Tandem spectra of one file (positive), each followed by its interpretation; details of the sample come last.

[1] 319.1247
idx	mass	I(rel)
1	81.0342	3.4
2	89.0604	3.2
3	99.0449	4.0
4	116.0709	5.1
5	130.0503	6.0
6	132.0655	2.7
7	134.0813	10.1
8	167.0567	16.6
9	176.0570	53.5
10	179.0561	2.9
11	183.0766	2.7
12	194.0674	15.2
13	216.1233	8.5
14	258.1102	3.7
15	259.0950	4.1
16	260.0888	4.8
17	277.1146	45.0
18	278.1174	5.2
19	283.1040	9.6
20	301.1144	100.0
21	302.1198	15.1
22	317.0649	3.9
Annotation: Likely formula C11H18N4O7 ([M+H]+, ion C11H19N4O7+). Estimated probability 0.78. It comes off at 4.6 min.
Ranked candidates for C11H18N4O7 [M+H]+: CC(=O)Nc1c(NCC(O)C(O)C(O)CO)[nH]c(=O)[nH]c1=O (in silico) (0.11); something else (0.89)
Peak formulas, by exact mass: 301.1144 C11H17N4O6+; 283.1040 C11H15N4O5+; 277.1146 C9H17N4O6+; 260.0888 C9H14N3O6+; 216.1233 C10H18NO4+; 194.0674 C6H12NO6+; 167.0567 C6H7N4O2+; 134.0813 C5H12NO3+; 130.0503 C5H8NO3+; 116.0709 C5H10NO2+; 99.0449 C5H7O2+

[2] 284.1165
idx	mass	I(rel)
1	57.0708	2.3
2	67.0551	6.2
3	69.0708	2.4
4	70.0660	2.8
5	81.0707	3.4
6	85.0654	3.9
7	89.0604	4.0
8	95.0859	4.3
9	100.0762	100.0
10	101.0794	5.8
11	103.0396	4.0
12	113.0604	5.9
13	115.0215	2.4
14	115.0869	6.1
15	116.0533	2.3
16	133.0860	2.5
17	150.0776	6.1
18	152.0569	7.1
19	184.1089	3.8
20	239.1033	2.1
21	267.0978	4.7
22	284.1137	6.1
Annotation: Fragments with one fitting formula: 150.0776 C6H8N5+, 115.0869 C5H11N2O+, 113.0604 C6H9O2+, 100.0762 C5H10NO+. No confident formula. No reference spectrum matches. It comes off at 4.7 min.

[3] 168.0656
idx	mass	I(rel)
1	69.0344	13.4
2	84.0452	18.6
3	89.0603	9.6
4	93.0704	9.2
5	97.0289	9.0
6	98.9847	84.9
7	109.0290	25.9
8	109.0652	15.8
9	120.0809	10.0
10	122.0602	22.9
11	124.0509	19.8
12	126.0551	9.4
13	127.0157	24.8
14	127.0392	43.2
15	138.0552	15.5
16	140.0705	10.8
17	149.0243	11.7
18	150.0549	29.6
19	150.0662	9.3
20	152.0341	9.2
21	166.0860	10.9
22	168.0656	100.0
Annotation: The ion is C8H10NO3+. Estimated probability 0.99. It comes off at 4.6 min.
Peak formulas, by exact mass: 168.0656 precursor; 152.0341 C7H6NO3+; 150.0549 C8H8NO2+; 140.0705 C7H10NO2+; 138.0552 C7H8NO2+; 127.0392 C6H7O3+; 126.0551 C6H8NO2+; 122.0602 C7H8NO+; 109.0652 C7H9O+; 109.0290 C6H5O2+; 97.0289 C5H5O2+; 93.0704 C7H9+; 84.0452 C4H6NO+; 69.0344 C4H5O+

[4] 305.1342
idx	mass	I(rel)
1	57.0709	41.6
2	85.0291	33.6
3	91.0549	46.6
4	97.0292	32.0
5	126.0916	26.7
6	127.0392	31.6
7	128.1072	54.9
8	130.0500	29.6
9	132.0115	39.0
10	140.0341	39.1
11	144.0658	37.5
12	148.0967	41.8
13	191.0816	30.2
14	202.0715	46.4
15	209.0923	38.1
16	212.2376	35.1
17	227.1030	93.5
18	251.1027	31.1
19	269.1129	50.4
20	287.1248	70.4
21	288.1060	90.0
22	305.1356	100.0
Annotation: Likely formula C12H20N2O7 ([M+H]+, ion C12H21N2O7+). Estimated probability 0.84. It comes off at 4.5 min.
Ranked candidates for C12H20N2O7 [M+H]+: dysiherbaine, CNC1C(O)COC2CC(CC(N)C(=O)O)(C(=O)O)OC21 (0.07); OCC(O)C(O)Cc1cncc(C(O)C(O)C(O)CO)n1 (0.05); Deoxyfructosazine, OCC(O)C(O)Cc1cnc(C(O)C(O)C(O)CO)cn1 (0.04); something else (0.84)
Peak formulas, by exact mass: 305.1356 precursor; 287.1248 C12H19N2O6+; 269.1129 C12H17N2O5+; 251.1027 C12H15N2O4+; 227.1030 C10H15N2O4+; 209.0923 C10H13N2O3+; 202.0715 C8H12NO5+; 191.0816 C10H11N2O2+; 148.0967 C6H14NO3+; 144.0658 C6H10NO3+; 140.0341 C6H6NO3+; 130.0500 C5H8NO3+; 128.1072 C7H14NO+; 127.0392 C6H7O3+; 126.0916 C7H12NO+; 97.0292 C5H5O2+; 91.0549 C7H7+; 85.0291 C4H5O2+; 57.0709 C4H9+

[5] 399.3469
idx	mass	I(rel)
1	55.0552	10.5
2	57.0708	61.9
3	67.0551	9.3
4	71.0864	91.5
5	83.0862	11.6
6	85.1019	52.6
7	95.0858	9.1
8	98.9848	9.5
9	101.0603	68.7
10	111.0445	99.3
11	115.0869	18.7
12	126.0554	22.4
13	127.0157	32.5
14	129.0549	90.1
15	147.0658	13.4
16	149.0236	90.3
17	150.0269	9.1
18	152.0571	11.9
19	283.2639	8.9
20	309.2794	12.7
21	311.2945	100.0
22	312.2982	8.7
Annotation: Likely formula C24H46O4 ([M+H]+, ion C24H47O4+). Estimated probability 0.89. It comes off at 4.7 min.
Ranked candidates for C24H46O4 [M+H]+: bis(7-methyloctyl) hexanedioate, CC(C)CCCCCCOC(=O)CCCCC(=O)OCCCCCCC(C)C (0.16); dinonyl hexanedioate, CCCCCCCCCOC(=O)CCCCC(=O)OCCCCCCCCC (0.03); something else (0.81)
Peak formulas, by exact mass: 311.2945 C20H39O2+; 309.2794 C20H37O2+; 283.2639 C18H35O2+; 147.0658 C6H11O4+; 129.0549 C6H9O3+; 111.0445 C6H7O2+; 101.0603 C5H9O2+; 95.0858 C7H11+; 85.1019 C6H13+; 83.0862 C6H11+; 71.0864 C5H11+; 67.0551 C5H7+; 57.0708 C4H9+; 55.0552 C4H7+

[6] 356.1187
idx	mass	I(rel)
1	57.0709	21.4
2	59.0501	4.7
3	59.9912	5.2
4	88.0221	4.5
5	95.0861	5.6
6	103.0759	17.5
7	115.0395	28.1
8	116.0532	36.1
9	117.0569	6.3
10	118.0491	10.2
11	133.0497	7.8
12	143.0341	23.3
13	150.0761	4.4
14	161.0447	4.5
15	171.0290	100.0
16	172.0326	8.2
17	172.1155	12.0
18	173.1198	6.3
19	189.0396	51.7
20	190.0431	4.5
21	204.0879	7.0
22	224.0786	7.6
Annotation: Likely formula C12H18O11 ([M+NH4]+, ion C12H22NO11+). Estimated probability 0.87. It comes off at 4.6 min.
Peak formulas, by exact mass: 204.0879 C8H14NO5+; 189.0396 C7H9O6+; 171.0290 C7H7O5+; 161.0447 C6H9O5+; 150.0761 C5H12NO4+; 143.0341 C6H7O4+; 133.0497 C5H9O4+; 115.0395 C5H7O3+; 103.0759 C5H11O2+; 95.0861 C7H11+; 59.0501 C3H7O+; 57.0709 C4H9+

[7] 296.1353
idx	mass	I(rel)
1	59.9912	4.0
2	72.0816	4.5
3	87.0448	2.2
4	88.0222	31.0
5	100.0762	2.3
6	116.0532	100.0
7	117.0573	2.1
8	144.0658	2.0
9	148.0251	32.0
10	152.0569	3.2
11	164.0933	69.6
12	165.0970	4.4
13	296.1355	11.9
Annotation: Likely formula C12H17N5O4 ([M+H]+, ion C12H18N5O4+). Some main peaks are unassigned, so the spectrum may be mixed. It comes off at 4.7 min.

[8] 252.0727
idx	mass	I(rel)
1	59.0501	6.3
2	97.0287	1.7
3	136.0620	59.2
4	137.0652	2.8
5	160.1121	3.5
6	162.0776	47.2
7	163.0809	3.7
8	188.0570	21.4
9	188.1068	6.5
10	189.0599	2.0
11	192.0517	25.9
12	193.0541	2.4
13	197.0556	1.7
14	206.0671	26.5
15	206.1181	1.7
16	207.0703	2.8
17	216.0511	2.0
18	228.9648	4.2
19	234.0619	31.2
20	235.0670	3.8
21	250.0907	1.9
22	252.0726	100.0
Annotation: Tentatively 2-(9H-purin-6-ylamino)butanedioic acid, O=C(O)CC(Nc1ncnc2[nH]cnc12)C(=O)O (C9H9N5O4, [M+H]+). Estimated probability 0.68. It comes off at 4.7 min.
Ranked candidates for C9H9N5O4 [M+H]+: 2-(9H-purin-6-ylamino)butanedioic acid, O=C(O)CC(Nc1ncnc2[nH]cnc12)C(=O)O (0.68); something else (0.32)
Peak formulas, by exact mass: 252.0726 precursor; 234.0619 C9H8N5O3+; 206.0671 C8H8N5O2+; 192.0517 C7H6N5O2+; 188.0570 C8H6N5O+; 162.0776 C7H8N5+; 136.0620 C5H6N5+; 59.0501 C3H7O+

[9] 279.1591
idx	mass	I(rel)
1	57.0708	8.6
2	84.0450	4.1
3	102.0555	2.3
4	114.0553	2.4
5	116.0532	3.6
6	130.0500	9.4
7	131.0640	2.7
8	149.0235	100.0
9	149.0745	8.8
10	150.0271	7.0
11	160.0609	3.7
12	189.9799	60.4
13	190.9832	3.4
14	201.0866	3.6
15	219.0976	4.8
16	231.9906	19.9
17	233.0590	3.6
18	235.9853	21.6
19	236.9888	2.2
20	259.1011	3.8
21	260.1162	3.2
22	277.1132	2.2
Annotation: Likely formula C16H22O4 ([M+H]+, ion C16H23O4+). Some main peaks are unassigned, so the spectrum may be mixed. It comes off at 4.7 min.

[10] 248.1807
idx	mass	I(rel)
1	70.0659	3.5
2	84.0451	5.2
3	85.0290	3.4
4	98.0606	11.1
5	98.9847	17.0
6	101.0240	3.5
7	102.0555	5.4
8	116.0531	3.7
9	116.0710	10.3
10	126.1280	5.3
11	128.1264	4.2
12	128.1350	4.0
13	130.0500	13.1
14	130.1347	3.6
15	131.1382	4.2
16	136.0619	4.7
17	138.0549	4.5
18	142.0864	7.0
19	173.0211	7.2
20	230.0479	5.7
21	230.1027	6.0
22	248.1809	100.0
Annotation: Fragments with one fitting formula: 130.1347 C6H16N3+, 126.1280 C8H16N+. No confident formula. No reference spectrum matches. It comes off at 4.5 min.

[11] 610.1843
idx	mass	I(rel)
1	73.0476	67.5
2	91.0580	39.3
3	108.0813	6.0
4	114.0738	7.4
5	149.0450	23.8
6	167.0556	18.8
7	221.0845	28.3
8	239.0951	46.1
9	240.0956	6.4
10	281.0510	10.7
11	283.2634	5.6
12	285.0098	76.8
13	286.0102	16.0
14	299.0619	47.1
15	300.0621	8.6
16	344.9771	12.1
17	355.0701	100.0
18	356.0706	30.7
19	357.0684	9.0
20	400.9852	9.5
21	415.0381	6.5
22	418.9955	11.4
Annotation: Fragments with one fitting formula: 149.0450 C5H9O5+, 108.0813 C7H10N+. No confident formula. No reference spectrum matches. It comes off at 4.6 min.

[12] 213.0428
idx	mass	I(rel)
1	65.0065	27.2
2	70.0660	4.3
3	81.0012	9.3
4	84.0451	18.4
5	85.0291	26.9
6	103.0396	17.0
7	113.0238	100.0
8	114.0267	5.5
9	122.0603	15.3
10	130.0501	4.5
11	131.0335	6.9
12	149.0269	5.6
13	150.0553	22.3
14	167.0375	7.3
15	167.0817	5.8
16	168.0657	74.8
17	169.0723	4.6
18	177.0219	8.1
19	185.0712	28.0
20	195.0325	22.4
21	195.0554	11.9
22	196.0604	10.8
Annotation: Neutral losses: H2O to 195.0325. Fragments with one fitting formula: 122.0603 C7H8NO+, 103.0396 C4H7O3+, 85.0291 C4H5O2+, 84.0451 C4H6NO+. Ranked ion formulas (unconfirmed): C8H10N2O3P+ 0.64. The first would be C8H9N2O3P as [M+H]+. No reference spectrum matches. It comes off at 4.6 min.

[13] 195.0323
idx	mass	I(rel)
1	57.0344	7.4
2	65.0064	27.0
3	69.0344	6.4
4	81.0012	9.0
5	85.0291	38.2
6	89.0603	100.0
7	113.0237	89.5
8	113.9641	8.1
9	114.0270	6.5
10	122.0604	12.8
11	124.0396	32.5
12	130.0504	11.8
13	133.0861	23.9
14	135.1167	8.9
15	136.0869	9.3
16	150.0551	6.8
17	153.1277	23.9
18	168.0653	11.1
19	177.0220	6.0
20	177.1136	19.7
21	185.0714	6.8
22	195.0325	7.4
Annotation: Likely formula C6H10O5S ([M+H]+, ion C6H11O5S+). Estimated probability 0.82. It comes off at 4.7 min.
Peak formulas, by exact mass: 195.0325 precursor; 177.0220 C6H9O4S+; 113.0237 C5H5O3+; 89.0603 C4H9O2+; 85.0291 C4H5O2+; 81.0012 CH5O2S+; 69.0344 C4H5O+; 65.0064 CH5OS+; 57.0344 C3H5O+

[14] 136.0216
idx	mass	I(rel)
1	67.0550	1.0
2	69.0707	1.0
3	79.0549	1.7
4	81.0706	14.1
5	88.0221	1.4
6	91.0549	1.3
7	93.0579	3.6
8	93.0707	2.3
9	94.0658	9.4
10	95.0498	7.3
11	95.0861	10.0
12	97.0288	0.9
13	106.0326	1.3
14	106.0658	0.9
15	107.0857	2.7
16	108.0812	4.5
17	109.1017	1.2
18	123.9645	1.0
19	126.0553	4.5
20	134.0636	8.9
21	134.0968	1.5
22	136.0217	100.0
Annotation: Best ion formula, uncertain: C7H6NS+. This spectrum alone may not be enough to confirm it. It comes off at 4.6 min.

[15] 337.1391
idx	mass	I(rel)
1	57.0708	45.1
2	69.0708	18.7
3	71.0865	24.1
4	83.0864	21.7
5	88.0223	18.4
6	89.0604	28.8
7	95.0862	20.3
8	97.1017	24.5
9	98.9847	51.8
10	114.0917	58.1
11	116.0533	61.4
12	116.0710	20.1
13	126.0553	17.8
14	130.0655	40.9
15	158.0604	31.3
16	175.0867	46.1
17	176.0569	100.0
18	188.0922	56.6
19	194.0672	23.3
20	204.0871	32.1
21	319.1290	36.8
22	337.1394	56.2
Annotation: Neutral losses: H2O to 319.1290, C6H10O5 to 175.0867. Fragments with one fitting formula: 130.0655 C9H8N+, 126.0553 C6H8NO2+, 116.0710 C5H10NO2+, 114.0917 C6H12NO+, 97.1017 C7H13+, 95.0862 C7H11+, 89.0604 C4H9O2+. No confident formula. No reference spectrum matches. It comes off at 4.7 min.

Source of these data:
Species: Streptomyces nojiriensis
Instrument: Q Exactive HF
Preparation in this study: Culture extract analysed by LC-MS/MS on a Q Exactive HF; HPLC with UV detection at 310 and 420 nm; molecular networking on GNPS.
Genome: CP071139
Material: culture extract
Strain: JCM 3382
Genotype: wild type
Title: LC-MS/MS analaysis of Streptomyces nojiriensis JCM 3382 for secondary metabolite screening
